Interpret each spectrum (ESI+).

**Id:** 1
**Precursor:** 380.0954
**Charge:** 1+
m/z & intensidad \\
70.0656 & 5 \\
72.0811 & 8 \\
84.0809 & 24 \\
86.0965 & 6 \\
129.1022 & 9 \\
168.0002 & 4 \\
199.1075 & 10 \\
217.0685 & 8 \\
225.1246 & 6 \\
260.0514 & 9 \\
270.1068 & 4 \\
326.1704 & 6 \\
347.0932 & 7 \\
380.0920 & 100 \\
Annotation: Low-mass fragments fit 129.1022 C6H13N2O+, 86.0965 C5H12N+, 84.0809 C5H10N+, 72.0811 C4H10N+, 70.0656 C4H8N+. Commonly read as 86.0965 (leucine or isoleucine immonium), 84.0809 (lysine or pipecolate immonium), 70.0656 (proline immonium), though other structures fit. No formula scored well. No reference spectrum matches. RT = 20 s

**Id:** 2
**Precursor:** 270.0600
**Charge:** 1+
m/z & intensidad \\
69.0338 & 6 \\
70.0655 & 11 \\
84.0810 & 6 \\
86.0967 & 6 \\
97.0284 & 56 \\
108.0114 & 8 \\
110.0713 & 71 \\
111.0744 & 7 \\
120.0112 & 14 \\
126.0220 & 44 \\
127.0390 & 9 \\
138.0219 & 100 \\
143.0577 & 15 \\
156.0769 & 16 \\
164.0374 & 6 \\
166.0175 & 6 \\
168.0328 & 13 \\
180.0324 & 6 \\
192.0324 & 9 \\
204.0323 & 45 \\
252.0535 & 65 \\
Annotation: Low-mass fragments fit 127.0390 C6H7O3+, 97.0284 C5H5O2+, 86.0967 C5H12N+, 84.0810 C5H10N+, 70.0655 C4H8N+, 69.0338 C4H5O+. No formula scored well. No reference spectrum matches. RT = 20 s

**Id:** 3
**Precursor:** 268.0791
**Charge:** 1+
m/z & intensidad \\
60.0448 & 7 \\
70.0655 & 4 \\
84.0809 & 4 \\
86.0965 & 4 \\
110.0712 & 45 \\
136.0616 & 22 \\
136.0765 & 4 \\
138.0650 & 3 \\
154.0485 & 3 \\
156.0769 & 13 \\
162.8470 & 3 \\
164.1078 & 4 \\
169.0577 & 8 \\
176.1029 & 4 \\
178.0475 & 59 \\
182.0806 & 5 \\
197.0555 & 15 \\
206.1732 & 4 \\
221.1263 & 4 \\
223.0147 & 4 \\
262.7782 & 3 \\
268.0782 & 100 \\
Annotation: Low-mass fragments fit 156.0769 C6H10N3O2+, 136.0616 C5H6N5+, 110.0712 C5H8N3+, 86.0965 C5H12N+, 84.0809 C5H10N+, 70.0655 C4H8N+, 60.0448 C2H6NO+. Commonly read as 136.0616 (protonated adenine), 110.0712 (histidine immonium), though other structures fit. No formula scored well. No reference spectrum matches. RT = 25 s

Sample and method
Source: Rattus
Mass spectrometer: Q Exactive
Preparation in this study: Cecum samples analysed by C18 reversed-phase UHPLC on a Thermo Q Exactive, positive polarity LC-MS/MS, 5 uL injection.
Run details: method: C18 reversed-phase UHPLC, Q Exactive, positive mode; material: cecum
Data set: SEED - Rat Cecum
Tags: SEED, CMI, rat, cecum
Repository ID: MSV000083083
